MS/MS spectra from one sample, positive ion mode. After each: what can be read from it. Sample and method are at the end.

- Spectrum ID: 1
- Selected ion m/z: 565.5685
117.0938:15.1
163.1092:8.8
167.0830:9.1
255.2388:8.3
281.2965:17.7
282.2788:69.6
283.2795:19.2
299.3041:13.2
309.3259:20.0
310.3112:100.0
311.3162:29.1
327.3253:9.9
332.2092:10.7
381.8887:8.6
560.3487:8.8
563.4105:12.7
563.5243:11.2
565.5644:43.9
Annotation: Likely N-[2-(hexadecanoylamino)ethyl]octadecanamide, CCCCCCCCCCCCCCCCCC(=O)NCCNC(=O)CCCCCCCCCCCCCCC or a close isomer (C36H72N2O2, [M+H]+). Class: Fatty Acyls. This scan alone may not settle the call. Retention 8.8 min.
Possible structures for C36H72N2O2 [M+H]+ (probability): 73% N-[2-(hexadecanoylamino)ethyl]octadecanamide, CCCCCCCCCCCCCCCCCC(=O)NCCNC(=O)CCCCCCCCCCCCCCC; 27% something else
Peaks: m/z 282.2788 C18H36NO+; m/z 299.3041 C18H39N2O+; m/z 309.3259 C20H41N2+; m/z 310.3112 C20H40NO+; m/z 327.3253 C21H43O2+; m/z 565.5644 precursor

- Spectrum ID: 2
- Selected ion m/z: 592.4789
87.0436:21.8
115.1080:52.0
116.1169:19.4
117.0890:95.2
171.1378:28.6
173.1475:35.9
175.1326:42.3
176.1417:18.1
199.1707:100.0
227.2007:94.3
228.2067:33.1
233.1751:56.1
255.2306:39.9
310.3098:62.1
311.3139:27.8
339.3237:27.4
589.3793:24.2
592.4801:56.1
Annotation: Tentative composition C32H66NO8+. This scan alone may not settle the call. Retention 8.7 min.

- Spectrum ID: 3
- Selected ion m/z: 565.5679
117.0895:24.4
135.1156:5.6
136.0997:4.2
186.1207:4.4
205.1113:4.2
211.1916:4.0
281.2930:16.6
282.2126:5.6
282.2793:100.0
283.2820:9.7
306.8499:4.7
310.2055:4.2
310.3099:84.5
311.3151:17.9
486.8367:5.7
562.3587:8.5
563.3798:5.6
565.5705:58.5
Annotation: Ranked ion formulas (unconfirmed): C36H73N2O2+ 0.20. Retention 8.9 min.

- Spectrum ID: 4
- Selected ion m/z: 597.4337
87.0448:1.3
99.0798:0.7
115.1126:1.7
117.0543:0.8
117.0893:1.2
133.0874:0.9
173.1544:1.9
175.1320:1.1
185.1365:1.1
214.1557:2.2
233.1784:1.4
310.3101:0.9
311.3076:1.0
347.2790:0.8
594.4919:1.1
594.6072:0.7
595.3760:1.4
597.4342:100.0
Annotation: Tentative composition C32H62NaO8+. Another ion of the same compound would help confirm this. Retention 8.7 min.

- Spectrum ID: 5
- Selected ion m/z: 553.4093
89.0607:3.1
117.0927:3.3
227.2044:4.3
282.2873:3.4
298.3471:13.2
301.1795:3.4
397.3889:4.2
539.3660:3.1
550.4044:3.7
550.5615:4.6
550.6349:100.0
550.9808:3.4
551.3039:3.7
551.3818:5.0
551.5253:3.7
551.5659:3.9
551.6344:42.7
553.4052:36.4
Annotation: Tentative composition C30H58NaO7+. Another ion of the same compound would help confirm this. Much of the strong signal is not assigned to this ion. Retention 8.8 min.

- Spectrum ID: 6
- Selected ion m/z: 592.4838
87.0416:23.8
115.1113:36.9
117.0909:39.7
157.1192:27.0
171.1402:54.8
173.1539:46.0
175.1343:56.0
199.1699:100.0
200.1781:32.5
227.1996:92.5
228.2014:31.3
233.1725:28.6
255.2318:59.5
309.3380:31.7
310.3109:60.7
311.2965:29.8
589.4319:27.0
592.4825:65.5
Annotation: By mass alone: 173.1539 C10H21O2+. Retention 8.7 min.

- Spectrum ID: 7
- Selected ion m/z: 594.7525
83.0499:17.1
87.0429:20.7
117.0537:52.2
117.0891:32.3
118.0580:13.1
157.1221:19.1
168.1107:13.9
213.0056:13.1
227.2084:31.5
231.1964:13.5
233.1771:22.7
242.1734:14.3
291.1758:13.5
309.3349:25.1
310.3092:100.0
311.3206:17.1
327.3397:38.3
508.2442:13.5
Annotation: By mass alone: 117.0537 C5H9O3+, 87.0429 C4H7O2+, 83.0499 C5H7O+. Retention 8.8 min.

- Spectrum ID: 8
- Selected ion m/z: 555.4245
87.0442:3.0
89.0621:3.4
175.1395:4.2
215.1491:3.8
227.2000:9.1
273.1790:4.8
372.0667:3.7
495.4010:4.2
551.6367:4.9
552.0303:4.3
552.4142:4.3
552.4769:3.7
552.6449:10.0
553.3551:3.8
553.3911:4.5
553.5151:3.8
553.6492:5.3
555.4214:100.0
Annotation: Ion formula C30H60NaO7+; adduct and structure open. This scan alone may not settle the call. Retention 8.7 min.

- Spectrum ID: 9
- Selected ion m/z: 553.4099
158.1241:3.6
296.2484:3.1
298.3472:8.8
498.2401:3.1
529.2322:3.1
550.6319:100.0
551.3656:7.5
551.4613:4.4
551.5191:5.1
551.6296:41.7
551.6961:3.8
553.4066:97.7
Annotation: Tentative composition C30H58NaO7+. Another ion of the same compound would help confirm this. Much of the strong signal is not assigned to this ion. Retention 8.8 min.

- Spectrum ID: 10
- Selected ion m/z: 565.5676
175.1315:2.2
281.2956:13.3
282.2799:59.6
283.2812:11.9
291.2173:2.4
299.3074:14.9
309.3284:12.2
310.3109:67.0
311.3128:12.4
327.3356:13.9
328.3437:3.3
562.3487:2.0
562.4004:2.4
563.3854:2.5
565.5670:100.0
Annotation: Likely N-[2-(hexadecanoylamino)ethyl]octadecanamide, CCCCCCCCCCCCCCCCCC(=O)NCCNC(=O)CCCCCCCCCCCCCCC or a close isomer (C36H72N2O2, [M+H]+). This scan alone may not settle the call. Retention 8.9 min.
Possible structures for C36H72N2O2 [M+H]+ (probability): 74% N-[2-(hexadecanoylamino)ethyl]octadecanamide, CCCCCCCCCCCCCCCCCC(=O)NCCNC(=O)CCCCCCCCCCCCCCC; 26% something else
Peaks: m/z 281.2956 C18H37N2+; m/z 282.2799 C18H36NO+; m/z 310.3109 C20H40NO+; m/z 327.3356 C20H43N2O+; m/z 565.5670 precursor

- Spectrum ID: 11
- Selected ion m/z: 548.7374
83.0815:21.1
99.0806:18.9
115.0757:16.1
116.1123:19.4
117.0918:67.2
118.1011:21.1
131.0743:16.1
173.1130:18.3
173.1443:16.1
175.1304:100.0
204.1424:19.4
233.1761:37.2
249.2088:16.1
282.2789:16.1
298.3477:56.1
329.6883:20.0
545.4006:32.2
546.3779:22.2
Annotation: By mass alone: 117.0918 C6H13O2+, 115.0757 C6H11O2+, 99.0806 C6H11O+. Retention 8.9 min.

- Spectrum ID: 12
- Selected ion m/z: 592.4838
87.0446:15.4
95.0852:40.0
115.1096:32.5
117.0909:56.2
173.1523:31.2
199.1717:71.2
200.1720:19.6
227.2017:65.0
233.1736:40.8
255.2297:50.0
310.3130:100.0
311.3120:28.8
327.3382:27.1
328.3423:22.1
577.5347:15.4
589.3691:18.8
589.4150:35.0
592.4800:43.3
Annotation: By mass alone: 95.0852 C7H11+, 87.0446 C4H7O2+. Retention 8.8 min.

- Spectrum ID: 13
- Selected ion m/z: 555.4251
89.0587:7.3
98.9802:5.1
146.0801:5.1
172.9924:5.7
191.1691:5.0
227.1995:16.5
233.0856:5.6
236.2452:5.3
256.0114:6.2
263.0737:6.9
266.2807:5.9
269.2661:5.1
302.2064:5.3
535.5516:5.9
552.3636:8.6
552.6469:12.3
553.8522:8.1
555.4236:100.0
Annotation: Tentative composition C30H60NaO7+. This scan alone may not settle the call. Retention 8.7 min.

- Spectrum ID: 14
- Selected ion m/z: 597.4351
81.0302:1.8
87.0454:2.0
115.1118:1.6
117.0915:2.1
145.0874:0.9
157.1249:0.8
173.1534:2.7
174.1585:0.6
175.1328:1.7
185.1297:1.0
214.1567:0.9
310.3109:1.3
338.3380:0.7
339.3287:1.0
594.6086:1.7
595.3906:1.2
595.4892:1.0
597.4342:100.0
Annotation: Tentative composition C32H62NaO8+. Another ion of the same compound would help confirm this. Retention 8.7 min.

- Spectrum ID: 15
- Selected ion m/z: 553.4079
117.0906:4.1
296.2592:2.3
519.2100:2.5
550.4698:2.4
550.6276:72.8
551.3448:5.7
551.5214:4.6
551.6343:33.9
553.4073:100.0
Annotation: Ion formula C30H58NaO7+; adduct and structure open. Another ion of the same compound would help confirm this. Retention 8.8 min.

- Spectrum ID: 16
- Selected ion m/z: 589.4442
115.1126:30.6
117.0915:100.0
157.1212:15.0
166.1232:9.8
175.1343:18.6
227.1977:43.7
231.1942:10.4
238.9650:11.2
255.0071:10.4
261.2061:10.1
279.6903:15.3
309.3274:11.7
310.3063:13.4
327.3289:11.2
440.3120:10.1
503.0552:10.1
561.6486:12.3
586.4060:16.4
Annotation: Tentative composition C36H61O6+. This scan alone may not settle the call. Retention 8.7 min.

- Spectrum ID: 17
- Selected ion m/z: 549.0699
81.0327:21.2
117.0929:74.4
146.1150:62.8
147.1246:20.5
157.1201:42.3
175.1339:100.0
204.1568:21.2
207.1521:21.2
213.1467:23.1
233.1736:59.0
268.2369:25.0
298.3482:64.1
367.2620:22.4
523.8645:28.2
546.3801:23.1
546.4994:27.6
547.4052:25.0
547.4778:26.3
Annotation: By mass alone: 147.1246 C5H15N4O+. Retention 8.9 min.

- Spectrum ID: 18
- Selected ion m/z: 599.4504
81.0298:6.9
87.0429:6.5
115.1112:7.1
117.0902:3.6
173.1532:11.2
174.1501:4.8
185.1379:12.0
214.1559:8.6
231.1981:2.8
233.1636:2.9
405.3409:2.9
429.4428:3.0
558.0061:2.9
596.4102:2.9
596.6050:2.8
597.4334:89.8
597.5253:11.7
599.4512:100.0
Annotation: Tentative composition C32H64NaO8+. This scan alone may not settle the call. Retention 8.7 min.

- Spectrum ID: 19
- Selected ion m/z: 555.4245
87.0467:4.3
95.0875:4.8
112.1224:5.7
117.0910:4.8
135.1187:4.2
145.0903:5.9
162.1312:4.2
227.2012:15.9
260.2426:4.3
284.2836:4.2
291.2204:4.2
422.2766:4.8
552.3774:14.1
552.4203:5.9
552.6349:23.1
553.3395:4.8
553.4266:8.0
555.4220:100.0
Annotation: Ion formula C30H60NaO7+; adduct and structure open. This scan alone may not settle the call. Retention 8.7 min.

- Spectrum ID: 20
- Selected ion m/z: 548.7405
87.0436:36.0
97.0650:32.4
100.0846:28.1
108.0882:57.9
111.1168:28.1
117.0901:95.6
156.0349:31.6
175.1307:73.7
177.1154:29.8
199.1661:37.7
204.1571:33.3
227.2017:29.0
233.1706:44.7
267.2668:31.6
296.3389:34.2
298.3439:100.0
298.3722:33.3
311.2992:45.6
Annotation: By mass alone: 111.1168 C8H15+, 97.0650 C6H9O+, 87.0436 C4H7O2+. Retention 8.8 min.

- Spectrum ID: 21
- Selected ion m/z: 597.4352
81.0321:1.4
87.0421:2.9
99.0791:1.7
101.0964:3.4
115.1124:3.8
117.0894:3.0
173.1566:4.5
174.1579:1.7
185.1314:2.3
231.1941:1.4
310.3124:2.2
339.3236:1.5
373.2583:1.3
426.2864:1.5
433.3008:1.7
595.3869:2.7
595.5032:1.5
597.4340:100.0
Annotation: Tentative composition C32H62NaO8+. Another ion of the same compound would help confirm this. Retention 8.7 min.

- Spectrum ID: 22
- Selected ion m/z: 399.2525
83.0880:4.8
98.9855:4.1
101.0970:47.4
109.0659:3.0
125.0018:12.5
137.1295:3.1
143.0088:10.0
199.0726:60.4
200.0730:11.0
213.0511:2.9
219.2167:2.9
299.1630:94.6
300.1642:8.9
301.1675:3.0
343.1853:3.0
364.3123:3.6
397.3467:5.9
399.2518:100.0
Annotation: Likely Tri(butoxyethyl)phosphate, CCCCOCCOP(=O)(OCCOCCCC)OCCOCCCC (C18H39O7P, [M+H]+). This scan alone may not settle the call. Retention 8.7 min.
Possible structures for C18H39O7P [M+H]+ (probability): 87% Tri(butoxyethyl)phosphate, CCCCOCCOP(=O)(OCCOCCCC)OCCOCCCC; 13% something else
Peaks: m/z 199.0726 C6H16O5P+; m/z 299.1630 C12H28O6P+ (piece *OP(=O)(OCCOCCCC)OCCOCCCC); m/z 399.2518 precursor

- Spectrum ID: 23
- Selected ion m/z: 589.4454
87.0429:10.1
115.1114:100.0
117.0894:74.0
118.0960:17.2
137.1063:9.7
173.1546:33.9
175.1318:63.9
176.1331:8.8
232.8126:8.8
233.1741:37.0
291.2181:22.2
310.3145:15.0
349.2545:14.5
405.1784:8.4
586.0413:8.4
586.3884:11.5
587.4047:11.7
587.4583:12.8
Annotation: Tentative composition C36H61O6+. This scan alone may not settle the call. Retention 8.7 min.

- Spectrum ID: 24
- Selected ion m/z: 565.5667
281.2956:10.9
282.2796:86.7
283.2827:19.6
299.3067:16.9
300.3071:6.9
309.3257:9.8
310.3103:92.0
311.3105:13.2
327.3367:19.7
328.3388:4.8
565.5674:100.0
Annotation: Likely N-[2-(hexadecanoylamino)ethyl]octadecanamide, CCCCCCCCCCCCCCCCCC(=O)NCCNC(=O)CCCCCCCCCCCCCCC or a close isomer (C36H72N2O2, [M+H]+). Class: Fatty Acyls. Retention 8.9 min.
Possible structures for C36H72N2O2 [M+H]+ (probability): 73% N-[2-(hexadecanoylamino)ethyl]octadecanamide, CCCCCCCCCCCCCCCCCC(=O)NCCNC(=O)CCCCCCCCCCCCCCC; 27% something else
Peaks: m/z 281.2956 C18H37N2+; m/z 282.2796 C18H36NO+; m/z 299.3067 C18H39N2O+; m/z 309.3257 C20H41N2+; m/z 310.3103 C20H40NO+; m/z 327.3367 C20H43N2O+; m/z 565.5674 precursor

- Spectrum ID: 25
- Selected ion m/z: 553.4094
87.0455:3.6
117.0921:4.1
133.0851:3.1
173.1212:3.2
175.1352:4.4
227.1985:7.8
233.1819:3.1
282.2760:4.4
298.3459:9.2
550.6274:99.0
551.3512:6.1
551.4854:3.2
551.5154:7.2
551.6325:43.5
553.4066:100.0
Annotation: Tentative composition C30H58NaO7+. Another ion of the same compound would help confirm this. Much of the strong signal is not assigned to this ion. Retention 8.8 min.

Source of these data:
Source: Homo sapiens
Acquired on: maXis
Study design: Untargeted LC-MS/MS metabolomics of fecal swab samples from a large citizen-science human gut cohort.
Clinical group: unhealthy (not otherwise specified)
Material: feces
Extract: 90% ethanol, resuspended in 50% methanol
Title: AmericanGut3K dataset
MassIVE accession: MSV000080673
